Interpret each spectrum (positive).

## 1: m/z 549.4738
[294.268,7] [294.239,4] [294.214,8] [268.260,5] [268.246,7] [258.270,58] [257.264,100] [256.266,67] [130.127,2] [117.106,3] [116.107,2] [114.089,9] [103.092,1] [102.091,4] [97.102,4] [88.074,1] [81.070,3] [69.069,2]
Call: Best ion formula, uncertain: C32H66KN2O2+. This ion alone may not settle the call. Much of the strong signal is not assigned to this ion. Observed at 525 s.

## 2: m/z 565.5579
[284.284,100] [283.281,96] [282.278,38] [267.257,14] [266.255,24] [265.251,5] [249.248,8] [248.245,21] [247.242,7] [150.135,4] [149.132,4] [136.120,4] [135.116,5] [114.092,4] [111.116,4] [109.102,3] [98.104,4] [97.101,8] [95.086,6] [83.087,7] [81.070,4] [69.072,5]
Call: Best ion formula, uncertain: C36H71N2O2+. The selected precursor is its M+2 isotope peak. Estimated probability 0.87. Observed at 526 s.

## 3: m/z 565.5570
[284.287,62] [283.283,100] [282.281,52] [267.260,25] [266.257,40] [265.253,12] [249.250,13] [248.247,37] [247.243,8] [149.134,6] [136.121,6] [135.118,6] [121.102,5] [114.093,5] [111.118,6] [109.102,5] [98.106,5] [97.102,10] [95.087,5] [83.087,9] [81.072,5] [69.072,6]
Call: Best ion formula, uncertain: C36H71N2O2+. The selected precursor is its M+2 isotope peak. Observed at 527 s.

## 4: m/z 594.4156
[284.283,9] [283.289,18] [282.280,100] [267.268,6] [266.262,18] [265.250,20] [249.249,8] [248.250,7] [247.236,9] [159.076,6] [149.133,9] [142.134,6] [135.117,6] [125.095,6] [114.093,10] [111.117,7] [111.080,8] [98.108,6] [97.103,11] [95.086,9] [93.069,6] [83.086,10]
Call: Best ion formula, uncertain: C30H61NO8P+. A better scan would help confirm this. Estimated probability 0.70. Observed at 527 s.
Candidates for C30H60NO8P [M+H]+, with the chance of each: CCCCCCCCCCCCCCCC(=O)NCCOP(=O)(O)OCC(O)COC(=O)CCCCCCCC 0.22; something else 0.78
Annotated peaks: m/z 83.086 C6H11+; m/z 93.069 C7H9+; m/z 95.086 C7H11+; m/z 111.080 C7H11O+; m/z 111.117 C8H15+; m/z 125.095 C8H13O+; m/z 135.117 C10H15+; m/z 149.133 C11H17+; m/z 282.280 C18H36NO+

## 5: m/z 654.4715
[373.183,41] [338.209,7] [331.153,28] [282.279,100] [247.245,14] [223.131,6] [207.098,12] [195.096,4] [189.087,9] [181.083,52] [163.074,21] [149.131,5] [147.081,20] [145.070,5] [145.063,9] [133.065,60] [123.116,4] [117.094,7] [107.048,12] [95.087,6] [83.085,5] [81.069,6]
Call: Small ions: 83.085 C6H11+, 81.069 C6H9+. No formula scored well. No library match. Observed at 527 s.

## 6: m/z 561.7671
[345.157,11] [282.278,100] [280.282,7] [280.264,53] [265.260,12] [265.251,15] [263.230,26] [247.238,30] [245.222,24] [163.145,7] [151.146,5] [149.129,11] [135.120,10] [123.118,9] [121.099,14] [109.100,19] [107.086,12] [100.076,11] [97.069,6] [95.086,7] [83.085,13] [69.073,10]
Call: Small ions: 123.118 C9H15+, 107.086 C8H11+, 95.086 C7H11+, 83.085 C6H11+. No formula scored well. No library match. Observed at 529 s.

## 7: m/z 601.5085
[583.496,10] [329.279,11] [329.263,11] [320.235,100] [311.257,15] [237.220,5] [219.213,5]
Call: Best ion formula, uncertain: C36H70KN2O2+. This ion alone may not settle the call. Estimated probability 0.78. Observed at 529 s.
Annotated peaks: m/z 237.220 C16H29O+; m/z 320.235 C18H35KNO+; m/z 329.263 C21H38K+; m/z 583.496 C36H68KN2O+ loss of H2O

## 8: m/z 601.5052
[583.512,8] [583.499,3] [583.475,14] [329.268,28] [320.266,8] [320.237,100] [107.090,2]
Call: Best ion formula, uncertain: C36H70KN2O2+. This ion alone may not settle the call. Observed at 531 s.

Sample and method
Source given for the study: unidentified soil organisms
Acquired on: TripleTOF 5600
Material: soil
Method: positive mode, TripleTOF 5600
Dataset: Nitrogen deposition soil samples
Keywords: untargeted soil metabolomics
